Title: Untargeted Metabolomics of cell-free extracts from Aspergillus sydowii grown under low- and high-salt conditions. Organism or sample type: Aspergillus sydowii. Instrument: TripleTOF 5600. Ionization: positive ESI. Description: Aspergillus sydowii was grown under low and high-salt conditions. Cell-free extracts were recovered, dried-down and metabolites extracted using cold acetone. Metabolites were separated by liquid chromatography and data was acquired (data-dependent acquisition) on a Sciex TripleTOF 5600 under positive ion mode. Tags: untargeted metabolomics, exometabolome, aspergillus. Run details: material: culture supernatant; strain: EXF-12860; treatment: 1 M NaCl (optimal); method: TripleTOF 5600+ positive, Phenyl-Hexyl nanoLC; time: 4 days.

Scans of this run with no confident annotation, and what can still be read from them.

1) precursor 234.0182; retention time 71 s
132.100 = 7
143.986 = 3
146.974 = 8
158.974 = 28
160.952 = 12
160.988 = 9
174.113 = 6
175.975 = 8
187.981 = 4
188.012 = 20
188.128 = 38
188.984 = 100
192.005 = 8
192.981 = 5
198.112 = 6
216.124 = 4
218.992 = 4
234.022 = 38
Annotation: Likely inorganic or metal-containing ion. Confidence 0.80.

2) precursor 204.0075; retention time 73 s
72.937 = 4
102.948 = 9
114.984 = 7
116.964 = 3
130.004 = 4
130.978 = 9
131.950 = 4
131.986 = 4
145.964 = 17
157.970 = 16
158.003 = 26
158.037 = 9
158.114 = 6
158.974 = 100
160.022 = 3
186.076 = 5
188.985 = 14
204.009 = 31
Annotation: Likely inorganic or metal-containing ion. Confidence 0.80.

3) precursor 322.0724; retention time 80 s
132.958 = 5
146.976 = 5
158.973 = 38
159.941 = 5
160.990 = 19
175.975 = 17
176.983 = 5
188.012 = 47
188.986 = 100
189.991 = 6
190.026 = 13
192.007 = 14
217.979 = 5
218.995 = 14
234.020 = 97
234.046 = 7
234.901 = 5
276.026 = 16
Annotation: Tentative formulas, best first: C13H17NNaO5S+ (83% of fragment height).

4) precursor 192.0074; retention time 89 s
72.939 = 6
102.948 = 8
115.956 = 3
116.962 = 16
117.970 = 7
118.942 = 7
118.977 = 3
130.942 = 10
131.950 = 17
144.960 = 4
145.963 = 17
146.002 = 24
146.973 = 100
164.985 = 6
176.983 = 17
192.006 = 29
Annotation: Likely inorganic or metal-containing ion. Confidence 0.80.

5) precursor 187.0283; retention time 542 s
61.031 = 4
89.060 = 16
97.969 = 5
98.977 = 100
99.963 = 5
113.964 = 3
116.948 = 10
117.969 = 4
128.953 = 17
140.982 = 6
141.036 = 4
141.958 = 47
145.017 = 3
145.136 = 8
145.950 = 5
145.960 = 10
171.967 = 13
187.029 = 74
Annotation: Likely inorganic or metal-containing ion. Confidence 0.80.

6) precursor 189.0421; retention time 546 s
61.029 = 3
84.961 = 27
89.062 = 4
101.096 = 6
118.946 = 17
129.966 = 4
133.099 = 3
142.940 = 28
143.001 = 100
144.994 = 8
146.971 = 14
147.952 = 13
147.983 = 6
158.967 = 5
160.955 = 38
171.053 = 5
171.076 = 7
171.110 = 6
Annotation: Likely metal adduct ion. Confidence 0.62.

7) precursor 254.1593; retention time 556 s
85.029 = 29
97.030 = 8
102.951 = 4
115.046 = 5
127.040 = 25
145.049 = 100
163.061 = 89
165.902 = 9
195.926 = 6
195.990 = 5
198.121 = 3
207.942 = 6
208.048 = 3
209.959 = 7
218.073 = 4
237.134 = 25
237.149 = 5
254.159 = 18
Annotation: Likely formula C10H20O6 ([M+NH4]+, ion C10H24NO6+). Some main peaks are unassigned, so the spectrum may be mixed.

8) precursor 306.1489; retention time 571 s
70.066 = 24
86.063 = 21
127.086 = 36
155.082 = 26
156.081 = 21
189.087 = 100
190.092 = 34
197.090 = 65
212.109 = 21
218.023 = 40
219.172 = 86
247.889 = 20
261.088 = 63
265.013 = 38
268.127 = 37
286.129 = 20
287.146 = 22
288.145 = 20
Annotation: Fragments with one fitting formula: 156.081 C11H10N+, 70.066 C4H8N+. Commonly read as 70.066 (proline immonium), though other structures fit.

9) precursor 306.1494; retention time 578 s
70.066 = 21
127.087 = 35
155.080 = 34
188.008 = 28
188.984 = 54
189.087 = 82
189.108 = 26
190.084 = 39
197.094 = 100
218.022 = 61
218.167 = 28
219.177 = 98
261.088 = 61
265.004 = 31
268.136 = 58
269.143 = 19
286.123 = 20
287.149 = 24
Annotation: Fragments with one fitting formula: 70.066 C4H8N+. Commonly read as 70.066 (proline immonium), though other structures fit.

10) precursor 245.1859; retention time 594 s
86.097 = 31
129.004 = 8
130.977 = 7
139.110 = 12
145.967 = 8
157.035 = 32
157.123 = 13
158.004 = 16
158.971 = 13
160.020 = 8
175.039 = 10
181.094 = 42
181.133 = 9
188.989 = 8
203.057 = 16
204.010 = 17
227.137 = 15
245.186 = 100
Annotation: Likely formula C12H24N2O3 ([M+H]+, ion C12H25N2O3+).

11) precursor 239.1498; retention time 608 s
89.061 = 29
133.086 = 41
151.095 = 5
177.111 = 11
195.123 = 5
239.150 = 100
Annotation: Likely pentaethylene glycol, OCCOCCOCCOCCOCCO (C10H22O6, [M+H]+). Confidence 0.89.
Ranked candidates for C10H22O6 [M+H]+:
- pentaethylene glycol, OCCOCCOCCOCCOCCO 0.89
- none of these 0.11
Peak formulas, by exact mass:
- 89.061 = C4H9O2+ (piece *CCOCCO)
- 133.086 = C6H13O3+ (piece *CCOCCOCCO)
- 177.111 = C8H17O4+ (piece *CCOCCOCCOCCO)
- 195.123 = C8H19O5+ loss of C2H4O
- 239.150 = C10H23O6+ precursor

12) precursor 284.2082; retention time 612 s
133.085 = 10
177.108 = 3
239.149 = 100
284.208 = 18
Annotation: [M+NH4]+ of C12H26O6; best candidate, uncertain: 3,6,9,12,15-Pentaoxaheptadecan-1-ol, CCOCCOCCOCCOCCOCCO. Confidence 0.51.
Ranked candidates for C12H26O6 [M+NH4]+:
- 3,6,9,12,15-Pentaoxaheptadecan-1-ol, CCOCCOCCOCCOCCOCCO 0.51
- none of these 0.49
Peak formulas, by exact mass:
- 133.085 = C6H13O3+
- 239.149 = C10H23O6+ loss of C2H7N
- 284.208 = C12H30NO6+ precursor

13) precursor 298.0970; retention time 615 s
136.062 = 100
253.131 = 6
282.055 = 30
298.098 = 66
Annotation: [M+H]+ of C11H15N5O3S; a weak lead is 5'-methylthioadenosine, CSCC1OC(n2cnc3c(N)ncnc32)C(O)C1O or something close to it. Confidence 0.66.
Ranked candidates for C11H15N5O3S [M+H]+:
- 5'-methylthioadenosine, CSCC1OC(n2cnc3c(N)ncnc32)C(O)C1O 0.34
- CC1(n2cnc3c(N)ncnc32)OC(CO)C(O)C1S 0.07
- CSC1C(CO)OC(n2cnc3c(N)ncnc32)C1O 0.04
- none of these 0.55
Peak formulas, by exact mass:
- 136.062 = C5H6N5+
- 298.098 = C11H16N5O3S+ precursor

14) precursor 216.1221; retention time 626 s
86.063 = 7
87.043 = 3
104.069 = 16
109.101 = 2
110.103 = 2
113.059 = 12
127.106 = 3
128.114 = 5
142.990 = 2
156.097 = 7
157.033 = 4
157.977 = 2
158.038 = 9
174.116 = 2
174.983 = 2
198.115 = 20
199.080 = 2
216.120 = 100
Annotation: Fragments with one fitting formula: 109.101 C8H13+, 87.043 C4H7O2+.

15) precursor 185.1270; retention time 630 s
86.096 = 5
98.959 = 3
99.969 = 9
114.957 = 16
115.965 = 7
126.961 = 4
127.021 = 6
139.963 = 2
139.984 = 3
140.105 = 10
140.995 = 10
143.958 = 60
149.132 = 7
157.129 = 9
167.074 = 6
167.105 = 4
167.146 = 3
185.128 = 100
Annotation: Losses from the precursor: CH3NO to 140.105. Fragments with one fitting formula: 86.096 C5H12N+.

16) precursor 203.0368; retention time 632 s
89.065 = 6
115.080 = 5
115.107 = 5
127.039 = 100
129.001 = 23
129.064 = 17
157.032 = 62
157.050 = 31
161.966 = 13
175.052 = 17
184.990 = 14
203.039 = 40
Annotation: Losses from the precursor: CH2O2 to 157.032. Tentative formulas, best first: C8H11O4S+ (50% of fragment height). If right, neutral C8H10O4S, [M+H]+. Under C8H11O4S+: fragments: 157.050 C7H9O4+, 157.032 C7H9O2S+, 129.001 C5H5O2S+, 127.039 C6H7O3+.

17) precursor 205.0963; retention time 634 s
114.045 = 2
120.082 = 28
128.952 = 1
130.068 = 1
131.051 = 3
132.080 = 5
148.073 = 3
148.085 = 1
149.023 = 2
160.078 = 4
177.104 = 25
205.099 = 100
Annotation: [M+H]+ of C11H12N2O2; a weak lead is O=C1CNC(=O)C(Cc2ccccc2)N1 or something close to it. Confidence 0.56.
Ranked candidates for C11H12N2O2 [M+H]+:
- O=C1CNC(=O)C(Cc2ccccc2)N1 0.56
- none of these 0.44
Peak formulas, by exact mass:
- 120.082 = C8H10N+ loss of C3H3NO2
- 132.080 = C9H10N+ loss of C2H3NO2
- 177.104 = C10H13N2O+ loss of CO
- 205.099 = C11H13N2O2+ precursor

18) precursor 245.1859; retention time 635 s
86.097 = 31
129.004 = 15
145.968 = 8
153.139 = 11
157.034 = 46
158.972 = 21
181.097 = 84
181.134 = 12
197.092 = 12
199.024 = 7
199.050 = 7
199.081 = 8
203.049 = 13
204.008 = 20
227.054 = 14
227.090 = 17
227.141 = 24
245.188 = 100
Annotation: Likely formula C12H24N2O3 ([M+H]+, ion C12H25N2O3+).

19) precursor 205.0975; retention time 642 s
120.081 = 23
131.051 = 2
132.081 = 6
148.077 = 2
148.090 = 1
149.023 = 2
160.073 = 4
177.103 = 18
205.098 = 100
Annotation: [M+H]+ of C11H12N2O2; a weak lead is O=C1CNC(=O)C(Cc2ccccc2)N1 or something close to it. Confidence 0.56.
Ranked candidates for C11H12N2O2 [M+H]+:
- O=C1CNC(=O)C(Cc2ccccc2)N1 0.56
- none of these 0.44
Peak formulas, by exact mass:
- 120.081 = C8H10N+ loss of C3H3NO2
- 132.081 = C9H10N+ loss of C2H3NO2
- 148.077 = C9H10NO+ loss of C2H3NO
- 177.103 = C10H13N2O+ loss of CO
- 205.098 = C11H13N2O2+ precursor

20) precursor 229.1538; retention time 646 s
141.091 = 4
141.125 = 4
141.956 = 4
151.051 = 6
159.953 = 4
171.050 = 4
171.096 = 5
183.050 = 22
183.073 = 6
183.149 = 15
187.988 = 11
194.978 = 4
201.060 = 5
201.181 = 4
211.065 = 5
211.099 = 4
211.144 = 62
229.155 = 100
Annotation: Losses from the precursor: H2O to 211.144, CH2O2 to 183.149.

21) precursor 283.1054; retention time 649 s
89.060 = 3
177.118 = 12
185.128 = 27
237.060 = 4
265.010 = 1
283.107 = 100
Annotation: Tentative composition C14H16N2NaO3+. This scan alone may not settle the call.

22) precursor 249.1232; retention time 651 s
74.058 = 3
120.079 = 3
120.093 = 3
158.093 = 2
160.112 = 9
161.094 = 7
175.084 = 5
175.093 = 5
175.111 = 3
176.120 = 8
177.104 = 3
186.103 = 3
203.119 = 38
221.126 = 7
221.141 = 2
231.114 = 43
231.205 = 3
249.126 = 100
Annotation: Probably not a sample metabolite as such: calcium adduct ion, CaC9H23NO4+. Confidence 0.50.

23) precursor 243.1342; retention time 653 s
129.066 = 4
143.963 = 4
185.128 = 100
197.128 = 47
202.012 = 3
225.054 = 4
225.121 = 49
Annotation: Tentative composition C14H20NaO2+. Another ion of the same compound would help confirm this.

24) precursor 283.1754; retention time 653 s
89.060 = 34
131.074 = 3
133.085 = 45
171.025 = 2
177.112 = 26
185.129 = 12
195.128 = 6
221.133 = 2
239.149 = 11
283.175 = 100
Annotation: Tentative composition C12H27O7+. This scan alone may not settle the call. Confidence 0.78.
Peak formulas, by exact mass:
- 89.060 = C4H9O2+
- 177.112 = C8H17O4+
- 239.149 = C10H23O6+ loss of C2H4O
- 283.175 = C12H27O7+ precursor

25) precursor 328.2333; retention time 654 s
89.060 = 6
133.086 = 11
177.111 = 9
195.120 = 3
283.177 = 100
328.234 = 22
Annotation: [M+NH4]+ of C14H30O7; best candidate, uncertain: CCOCCOCCOCCOCCOCCOCCO. Confidence 0.60.
Ranked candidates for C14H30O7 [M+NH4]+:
- CCOCCOCCOCCOCCOCCOCCO 0.60
- none of these 0.40
Peak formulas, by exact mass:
- 89.060 = C4H9O2+
- 133.086 = C6H13O3+
- 177.111 = C8H17O4+
- 283.177 = C12H27O7+ loss of C2H7N
- 328.234 = C14H34NO7+ precursor
